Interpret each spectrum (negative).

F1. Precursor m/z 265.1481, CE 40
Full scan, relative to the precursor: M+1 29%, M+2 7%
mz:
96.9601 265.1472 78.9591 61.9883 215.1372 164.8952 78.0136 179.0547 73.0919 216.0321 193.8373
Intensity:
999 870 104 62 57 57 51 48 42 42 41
Likely formula C12H26O4S ([M-H]-, ion C12H25O4S-). This scan alone may not settle the call. Retention time: 1227 s.
Ranked candidates for C12H26O4S [M-H]-: Dodecyl sulfate, CCCCCCCCCCCCOS(=O)(=O)O 30%; none of these 70%
Peaks: 96.9601 HO4S-; 265.1472 C12H25O4S- (precursor)

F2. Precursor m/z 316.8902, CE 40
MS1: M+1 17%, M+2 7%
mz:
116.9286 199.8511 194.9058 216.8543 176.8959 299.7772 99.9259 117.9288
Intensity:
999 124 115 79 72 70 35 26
Likely inorganic or metal-containing ion. Retention time: 1228 s.

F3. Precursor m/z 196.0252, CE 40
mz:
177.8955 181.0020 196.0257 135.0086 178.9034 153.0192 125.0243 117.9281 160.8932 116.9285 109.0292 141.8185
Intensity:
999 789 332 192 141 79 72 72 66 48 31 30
Likely formula C8H7NO5 ([M-H]-, ion C8H6NO5-). The spectrum may be mixed. Retention time: 1228 s.

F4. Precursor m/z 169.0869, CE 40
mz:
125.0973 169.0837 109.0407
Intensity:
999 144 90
Likely formula C9H14O3 ([M-H]-, ion C9H13O3-). This scan alone may not settle the call. The spectrum may be mixed. Retention time: 1228 s.
Peaks: 125.0973 C8H13O- loss of CO2

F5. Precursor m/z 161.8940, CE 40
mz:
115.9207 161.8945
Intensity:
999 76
Likely inorganic or metal-containing ion. The spectrum may be mixed. Retention time: 1229 s.

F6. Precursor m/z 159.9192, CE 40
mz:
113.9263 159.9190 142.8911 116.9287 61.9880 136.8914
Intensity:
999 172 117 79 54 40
Likely inorganic or metal-containing ion. The spectrum may be mixed. Retention time: 1229 s.

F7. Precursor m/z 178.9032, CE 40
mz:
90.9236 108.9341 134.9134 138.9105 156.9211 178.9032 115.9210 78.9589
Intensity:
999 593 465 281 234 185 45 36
Likely inorganic or metal-containing ion. Retention time: 1229 s.

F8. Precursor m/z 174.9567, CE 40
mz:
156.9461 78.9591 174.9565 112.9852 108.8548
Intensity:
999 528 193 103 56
Likely Medronic acid, O=P(O)(O)CP(=O)(O)O (CH6O6P2, [M-H]-). Retention time: 1231 s.
Ranked candidates for CH6O6P2 [M-H]-: Medronic acid, O=P(O)(O)CP(=O)(O)O 78%; [hydroxy(hydroxymethyl)phosphoryl]phosphonic acid, O=P(O)(O)P(=O)(O)CO 5%; none of these 17%
Peaks: 78.9591 O3P- metaphosphate; 156.9461 CH3O5P2- loss of H2O; 174.9565 CH5O6P2- (precursor)

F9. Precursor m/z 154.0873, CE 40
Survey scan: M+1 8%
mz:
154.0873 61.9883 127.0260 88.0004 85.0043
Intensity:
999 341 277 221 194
Best ion formula, uncertain: C8H12NO2-. Retention time: 1231 s.

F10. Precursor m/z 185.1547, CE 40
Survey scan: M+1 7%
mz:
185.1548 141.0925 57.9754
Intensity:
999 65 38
Ion formula C11H21O2-; adduct and structure open. This scan alone may not settle the call. Retention time: 1231 s.
Peaks: 141.0925 C8H13O2- loss of C3H8; 185.1548 C11H21O2- (precursor)

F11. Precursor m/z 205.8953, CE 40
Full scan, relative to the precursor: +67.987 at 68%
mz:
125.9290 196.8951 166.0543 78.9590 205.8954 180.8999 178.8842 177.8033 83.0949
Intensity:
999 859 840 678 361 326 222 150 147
Likely inorganic or metal-containing ion. Retention time: 1232 s.

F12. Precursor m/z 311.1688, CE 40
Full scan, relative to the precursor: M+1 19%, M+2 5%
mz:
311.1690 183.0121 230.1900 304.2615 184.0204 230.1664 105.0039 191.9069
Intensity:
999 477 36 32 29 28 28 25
Likely formula C17H28O3S ([M-H]-, ion C17H27O3S-). Retention time: 1232 s.
Ranked candidates for C17H28O3S [M-H]-: 4-undecylbenzenesulfonic acid, CCCCCCCCCCCc1ccc(S(=O)(=O)O)cc1 14%; C11-LAS, CCCCCCC(CCCC)c1ccc(S(=O)(=O)O)cc1 7%; 4-undecan-3-ylbenzenesulfonic acid, CCCCCCCCC(CC)c1ccc(S(=O)(=O)O)cc1 7%; 4-undecan-2-ylbenzenesulfonic acid, CCCCCCCCCC(C)c1ccc(S(=O)(=O)O)cc1 6%; none of these 66%
Peaks: 183.0121 C8H7O3S-; 311.1690 C17H27O3S- (precursor)

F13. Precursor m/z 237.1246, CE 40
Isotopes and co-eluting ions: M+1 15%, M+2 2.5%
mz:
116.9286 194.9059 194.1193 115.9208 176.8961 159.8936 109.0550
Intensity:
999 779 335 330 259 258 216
Likely formula C12H18N2O3 ([M-H]-, ion C12H17N2O3-). Some main peaks are unassigned, so the spectrum may be mixed. Retention time: 1232 s.

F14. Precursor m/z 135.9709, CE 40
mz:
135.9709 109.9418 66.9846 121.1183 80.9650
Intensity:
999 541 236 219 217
Likely inorganic or metal-containing ion. The spectrum may be mixed. Retention time: 1232 s.

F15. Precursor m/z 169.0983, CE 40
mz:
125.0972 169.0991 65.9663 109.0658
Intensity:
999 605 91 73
Ion formula C8H13N2O2-; adduct and structure open. Retention time: 1232 s.

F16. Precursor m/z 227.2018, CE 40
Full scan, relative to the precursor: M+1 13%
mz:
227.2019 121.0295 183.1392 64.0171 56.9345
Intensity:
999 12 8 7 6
Likely formula C14H28O2 ([M-H]-, ion C14H27O2-). Retention time: 1233 s.

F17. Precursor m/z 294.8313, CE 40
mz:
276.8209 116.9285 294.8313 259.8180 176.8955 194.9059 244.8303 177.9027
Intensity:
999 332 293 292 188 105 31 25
Likely inorganic or metal-containing ion. Retention time: 1234 s.

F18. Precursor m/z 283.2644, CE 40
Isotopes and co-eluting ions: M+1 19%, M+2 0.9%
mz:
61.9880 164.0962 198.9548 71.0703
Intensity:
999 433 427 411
Ion formula C18H35O2-; adduct and structure open. Some main peaks are unassigned, so the spectrum may be mixed. Retention time: 1234 s.

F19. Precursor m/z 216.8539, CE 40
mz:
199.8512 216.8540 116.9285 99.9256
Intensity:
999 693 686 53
Likely inorganic or metal-containing ion. Retention time: 1235 s.

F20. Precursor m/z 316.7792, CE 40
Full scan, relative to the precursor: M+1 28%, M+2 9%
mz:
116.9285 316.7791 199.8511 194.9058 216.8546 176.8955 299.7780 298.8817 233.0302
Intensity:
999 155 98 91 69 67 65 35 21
Likely inorganic or metal-containing ion. Retention time: 1235 s.

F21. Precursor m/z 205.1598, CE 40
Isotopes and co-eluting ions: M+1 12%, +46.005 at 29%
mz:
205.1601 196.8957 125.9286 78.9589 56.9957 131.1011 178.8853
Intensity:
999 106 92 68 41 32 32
Best ion formula, uncertain: C14H21O-. The call may need more than this one scan. Retention time: 1235 s.

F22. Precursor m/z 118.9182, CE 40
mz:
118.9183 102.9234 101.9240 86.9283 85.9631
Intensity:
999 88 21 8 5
Likely inorganic or metal-containing ion. This scan alone may not settle the call. Retention time: 1236 s.

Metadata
Instrument: Thermo Q Exactive HF-X Orbitrap
Study design: Mice were infected intraperitoneally with Escherichia coli and serum was collected 48 hours later to study changes in microbial metabolites. Infected mice are compared with uninfected controls by non-targeted metabolomics.
Method: negative ion data-dependent MS/MS
Run type: pooled QC
Sample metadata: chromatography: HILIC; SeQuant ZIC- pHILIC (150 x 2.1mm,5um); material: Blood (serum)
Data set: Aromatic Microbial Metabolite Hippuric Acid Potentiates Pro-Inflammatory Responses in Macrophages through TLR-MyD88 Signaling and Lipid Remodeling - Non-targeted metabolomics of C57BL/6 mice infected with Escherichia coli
